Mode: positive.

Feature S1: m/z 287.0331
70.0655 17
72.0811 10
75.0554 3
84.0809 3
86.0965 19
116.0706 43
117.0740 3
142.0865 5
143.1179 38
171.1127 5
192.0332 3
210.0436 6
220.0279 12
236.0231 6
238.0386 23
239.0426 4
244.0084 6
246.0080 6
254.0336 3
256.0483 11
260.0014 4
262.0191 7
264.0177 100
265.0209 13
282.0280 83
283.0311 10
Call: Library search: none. Formula: undetermined. Low-mass fragments fit 86.0965 C5H12N+, 72.0811 C4H10N+, 70.0655 C4H8N+. Observed at 98 s.

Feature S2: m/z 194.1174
58.0655 16 C3H8N+
59.0496 3 C3H7O+
89.0596 4
107.0491 2 C7H7O+ (C4H9NO lost)
113.9635 3
135.0439 45 C8H7O2+ (C3H9N lost)
136.0474 4
138.0656 3
141.9703 1
145.0282 8
147.0143 3
149.0594 3 C9H9O2+ (C2H7N lost)
162.0549 4
163.0391 2
170.9725 3
177.0544 16
194.1173 100 C11H16NO2+ (precursor)
Call: Best ion formula, uncertain: C11H16NO2+. (p = 0.79). Observed at 92 s.
Possible structures for C11H16NO2 [M]+ (probability): (4-carboxyphenyl)methyl-trimethylazanium, C[N+](C)(C)Cc1ccc(C(=O)O)cc1: 16% | other: 84%

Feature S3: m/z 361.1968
70.0654 5 C4H8N+
86.0964 20 C5H12N+
116.0705 17 C5H10NO2+
164.1069 18 C10H14NO+
166.1226 6 C10H16NO+
170.0807 4
182.1176 7 C10H16NO2+
194.0809 5 C10H12NO3+
199.1805 4 C11H23N2O+
200.1279 100 C10H18NO3+
201.1314 11
210.1120 5 C11H16NO3+
218.1385 14 C10H20NO4+
229.1546 11 C11H21N2O3+
307.1642 44 C16H23N2O4+ (3 H2O lost)
308.1675 9
325.1751 27 C16H25N2O5+ (2 H2O lost)
326.1783 6
343.1861 22 C16H27N2O6+ (H2O lost)
344.1891 5
361.1968 6 C16H29N2O7+ (precursor)
Call: Likely formula C16H28N2O7 ([M+H]+, ion C16H29N2O7+). (p = 0.78). Observed at 89 s.

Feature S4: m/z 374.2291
70.0654 6 C4H8N+
72.0811 6 C4H10N+
84.0446 4
84.0809 6 C5H10N+
86.0965 100 C5H12N+
87.0997 5
116.0704 5 C5H10NO2+
129.1018 4
148.0603 9 C5H10NO4+
199.1803 40 C11H23N2O+
200.1840 5
227.1754 15 C12H23N2O2+
261.1444 11 C11H21N2O5+
Call: Tentatively Ile-Ile-Glu, CCC(C)C(N)C(=O)NC(C(=O)NC(CCC(=O)O)C(=O)O)C(C)CC or a related isomer (C17H31N3O6, [M+H]+). (p = 0.51). Observed at 92 s.
Possible structures for C17H31N3O6 [M+H]+ (probability): Ile-Ile-Glu, CCC(C)C(N)C(=O)NC(C(=O)NC(CCC(=O)O)C(=O)O)C(C)CC: 17% | Leu-Leu-Glu, CC(C)CC(N)C(=O)NC(CC(C)C)C(=O)NC(CCC(=O)O)C(=O)O: 10% | Ile-Leu-Glu, CCC(C)C(N)C(=O)NC(CC(C)C)C(=O)NC(CCC(=O)O)C(=O)O: 7% | Leu-Ile-Glu, CCC(C)C(NC(=O)C(N)CC(C)C)C(=O)NC(CCC(=O)O)C(=O)O: 5% | other: 61%

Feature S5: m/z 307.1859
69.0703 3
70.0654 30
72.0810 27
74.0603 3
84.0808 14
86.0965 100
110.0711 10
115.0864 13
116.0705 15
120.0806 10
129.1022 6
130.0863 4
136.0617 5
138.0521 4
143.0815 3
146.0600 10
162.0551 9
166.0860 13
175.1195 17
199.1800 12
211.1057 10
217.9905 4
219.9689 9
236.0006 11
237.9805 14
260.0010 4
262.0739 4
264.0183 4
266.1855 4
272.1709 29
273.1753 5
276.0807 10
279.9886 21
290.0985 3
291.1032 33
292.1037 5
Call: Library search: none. Formula: undetermined. Low-mass fragments fit 116.0705 C5H10NO2+, 115.0864 C5H11N2O+, 86.0965 C5H12N+, 84.0808 C5H10N+, 72.0810 C4H10N+, 70.0654 C4H8N+. Observed at 93 s.

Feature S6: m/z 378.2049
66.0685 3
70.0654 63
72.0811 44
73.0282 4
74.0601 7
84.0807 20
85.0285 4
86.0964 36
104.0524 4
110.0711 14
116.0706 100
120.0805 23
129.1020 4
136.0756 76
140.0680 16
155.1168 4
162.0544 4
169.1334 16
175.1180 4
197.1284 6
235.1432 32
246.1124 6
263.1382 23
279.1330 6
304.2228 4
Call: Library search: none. Candidate ion formulas, none certain: C16H32N3O5S+, score 0.15. Low-mass fragments fit 120.0805 C8H10N+, 116.0706 C5H10NO2+, 86.0964 C5H12N+, 84.0807 C5H10N+, 74.0601 C3H8NO+, 72.0811 C4H10N+, 70.0654 C4H8N+. Observed at 92 s.

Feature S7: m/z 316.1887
60.0448 3
70.0654 44 C4H8N+
72.0810 8 C4H10N+
84.0808 11 C5H10N+
86.0965 89 C5H12N+
87.0552 3
105.0333 6 C7H5O+
116.0705 100 C5H10NO2+
129.1024 3
134.0963 28 C9H12N+
149.0597 42 C9H9O2+
173.1284 51 C8H17N2O2+
174.1316 3
199.1805 20 C11H23N2O+
201.1230 10 C9H17N2O3+
203.1390 6 C9H19N2O3+
227.1752 8 C12H23N2O2+ (C2H3NO3 lost)
272.1713 3
299.1022 6
Call: Tentatively Ser-Leu-Pro, CC(C)CC(NC(=O)C(N)CO)C(=O)N1CCCC1C(=O)O or a related isomer (C14H25N3O5, [M+H]+). (p = 0.52). Observed at 92 s.
Possible structures for C14H25N3O5 [M+H]+ (probability): Ser-Ile-Pro, CCC(C)C(NC(=O)C(N)CO)C(=O)N1CCCC1C(=O)O: 17% | Ser-Leu-Pro, CC(C)CC(NC(=O)C(N)CO)C(=O)N1CCCC1C(=O)O: 5% | Ile-Ser-Pro, CCC(C)C(N)C(=O)NC(CO)C(=O)N1CCCC1C(=O)O: 5% | other: 73%

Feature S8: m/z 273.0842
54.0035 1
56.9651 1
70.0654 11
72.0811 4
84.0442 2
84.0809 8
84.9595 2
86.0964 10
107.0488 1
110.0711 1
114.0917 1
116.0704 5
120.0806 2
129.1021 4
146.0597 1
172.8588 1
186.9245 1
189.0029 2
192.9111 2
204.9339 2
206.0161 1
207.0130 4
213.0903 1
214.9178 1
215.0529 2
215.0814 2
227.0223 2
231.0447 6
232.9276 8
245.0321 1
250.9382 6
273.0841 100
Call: Best ion formula, uncertain: C12H14N2NaO4+. Another ion of the same compound would help confirm this. Observed at 93 s.

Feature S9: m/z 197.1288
70.0654 7 C4H8N+
84.0809 37 C5H10N+
91.0541 4
93.0698 24 C7H9+
98.0597 3
109.0648 7 C7H9O+ (C3H8N2O lost)
113.9637 21
125.9642 3
126.9554 11
130.0861 17 C6H12NO2+ (C4H5N lost)
131.9507 3
131.9746 5
134.0963 100 C9H12N+ (CH5NO2 lost)
135.0997 10
137.0596 14 C8H9O2+ (C2H8N2 lost)
149.9613 6
172.9775 8
174.9850 30
197.1282 33 C10H17N2O2+ (precursor)
Call: Tentatively alpha-Amino-1H-pyrrole-1-hexanoic acid, NC(CCCCn1cccc1)C(=O)O (C10H16N2O2, [M+H]+). (p = 0.58). Observed at 89 s.
Possible structures for C10H16N2O2 [M+H]+ (probability): alpha-Amino-1H-pyrrole-1-hexanoic acid, NC(CCCCn1cccc1)C(=O)O: 58% | Amyclenomycin, NC1C=CC(CCC(N)C(=O)O)C=C1: 6% | other: 36%

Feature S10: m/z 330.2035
70.0654 56 C4H8N+
72.0810 17 C4H10N+
74.0602 9 C3H8NO+
84.0445 9 C4H6NO+
84.0811 14 C5H10N+
86.0966 36 C5H12N+
101.0708 12 C4H9N2O+
116.0706 100 C5H10NO2+
117.0740 7
120.0804 3
129.1021 9 C6H13N2O+
130.0858 6 C6H12NO2+
143.1173 3
151.0384 3
159.1015 4
171.1130 3
187.1440 78 C9H19N2O2+
188.1470 9
199.1073 3
215.1391 20 C10H19N2O3+
229.1543 10 C11H21N2O3+
330.1989 6 C15H28N3O5+ (precursor)
Call: Likely formula C15H27N3O5 ([M+H]+, ion C15H28N3O5+). (p = 0.98). Observed at 92 s.
Possible structures for C15H27N3O5 [M+H]+ (probability): Thr-Ile-Pro, CCC(C)C(NC(=O)C(N)C(C)O)C(=O)N1CCCC1C(=O)O: 17% | Thr-Leu-Pro, CC(C)CC(NC(=O)C(N)C(C)O)C(=O)N1CCCC1C(=O)O: 9% | other: 74%

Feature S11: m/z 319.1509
132.0443 4
173.1284 6
231.0763 10 C12H11N2O3+ (C2H8N4 lost)
233.1397 7 C12H17N4O+ (C2H2N2O2 lost)
259.1187 20 C13H15N4O2+ (CH4N2O lost)
260.1226 3
277.1291 100 C13H17N4O3+ (CH2N2 lost)
278.1320 17
284.1132 6 C14H14N5O2+ (H2O + NH3 lost)
302.1239 54 C14H16N5O3+ (NH3 lost)
303.1268 10
319.1512 79 C14H19N6O3+ (precursor)
Call: Best ion formula, uncertain: C14H19N6O3+. (p = 0.77). Observed at 98 s.

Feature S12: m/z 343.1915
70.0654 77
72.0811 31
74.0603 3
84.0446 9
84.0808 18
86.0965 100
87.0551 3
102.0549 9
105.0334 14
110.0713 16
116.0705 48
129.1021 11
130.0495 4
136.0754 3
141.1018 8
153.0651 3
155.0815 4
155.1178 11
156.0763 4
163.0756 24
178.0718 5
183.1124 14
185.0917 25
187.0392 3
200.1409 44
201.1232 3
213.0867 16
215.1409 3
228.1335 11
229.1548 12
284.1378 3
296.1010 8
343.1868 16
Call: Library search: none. Formula: undetermined. Low-mass fragments fit 116.0705 C5H10NO2+, 102.0549 C4H8NO2+, 86.0965 C5H12N+, 84.0808 C5H10N+, 84.0446 C4H6NO+, 72.0811 C4H10N+, 70.0654 C4H8N+. Observed at 90 s.

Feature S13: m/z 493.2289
70.0654 19 C4H8N+
72.0810 21 C4H10N+
73.0286 8 C3H5O2+
84.0444 5 C4H6NO+
84.0808 18 C5H10N+
86.0964 32 C5H12N+
90.9859 4
96.0440 5 C5H6NO+
98.0963 6 C6H12N+
104.0532 6
112.1122 5 C7H14N+
116.0704 38 C5H10NO2+
120.0813 4 C8H10N+
129.1023 6 C6H13N2O+
140.0683 8
157.9725 5 C4NO6+
164.1065 38 C10H14NO+
166.1225 28 C10H16NO+
182.1174 17 C10H16NO2+
198.7997 4
200.1283 52 C10H18NO3+
201.1294 5
212.1243 4 C6H18N3O5+
229.1537 38 C11H21N2O3+
265.0867 7 C17H13O3+
279.2369 5
307.1307 6
307.1644 100 C16H23N2O4+
308.1678 19
325.1750 20 C16H25N2O5+
332.1697 34 C15H26NO7+
343.1870 42 C16H27N2O6+
344.1880 8
361.1993 5
475.2298 9
Call: Best ion formula, uncertain: C23H33N4O8+. Another ion of the same compound would help confirm this. (p = 0.52). Observed at 91 s.

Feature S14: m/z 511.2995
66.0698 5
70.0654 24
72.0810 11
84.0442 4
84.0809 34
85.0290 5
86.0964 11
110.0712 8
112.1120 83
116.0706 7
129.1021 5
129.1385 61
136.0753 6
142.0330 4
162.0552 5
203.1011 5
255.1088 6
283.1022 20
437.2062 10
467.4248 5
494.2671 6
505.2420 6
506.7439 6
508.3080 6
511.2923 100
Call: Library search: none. Formula: undetermined. Low-mass fragments fit 129.1385 C7H17N2+, 116.0706 C5H10NO2+, 112.1120 C7H14N+, 86.0964 C5H12N+, 85.0290 C4H5O2+, 84.0809 C5H10N+, 84.0442 C4H6NO+, 72.0810 C4H10N+, 70.0654 C4H8N+. Observed at 92 s.

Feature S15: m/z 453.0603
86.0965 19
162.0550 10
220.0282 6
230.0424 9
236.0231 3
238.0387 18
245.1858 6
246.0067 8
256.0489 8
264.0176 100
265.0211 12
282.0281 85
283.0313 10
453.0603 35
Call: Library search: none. Candidate ion formulas, none certain: C18H17N2O10S+, score 0.13. Low-mass fragments fit 86.0965 C5H12N+. Observed at 97 s.

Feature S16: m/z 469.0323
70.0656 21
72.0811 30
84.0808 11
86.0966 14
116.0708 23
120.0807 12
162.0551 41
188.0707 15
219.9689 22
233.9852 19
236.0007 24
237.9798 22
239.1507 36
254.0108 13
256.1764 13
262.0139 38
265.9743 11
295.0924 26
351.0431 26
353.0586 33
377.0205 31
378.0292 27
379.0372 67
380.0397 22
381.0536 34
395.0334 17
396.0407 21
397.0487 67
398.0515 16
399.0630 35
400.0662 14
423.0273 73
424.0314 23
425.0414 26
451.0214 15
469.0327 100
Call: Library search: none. Candidate ion formulas, none certain: C19H12F3N2O7S+, score 0.17; C13H19N4O9P2S+, score 0.11. Precursor loses H2O to 451.0214, CO2 to 425.0414, CH2O2 to 423.0273, C2H2O3 to 395.0334. Low-mass fragments fit 120.0807 C8H10N+, 116.0708 C5H10NO2+, 86.0966 C5H12N+, 84.0808 C5H10N+, 72.0811 C4H10N+, 70.0656 C4H8N+. Observed at 97 s.

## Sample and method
Source: Mus musculus
MS platform: Q Exactive
Strain: C57BL/6N
Method: C18 UHPLC, Q Exactive, positive mode
Material: feces
Dataset: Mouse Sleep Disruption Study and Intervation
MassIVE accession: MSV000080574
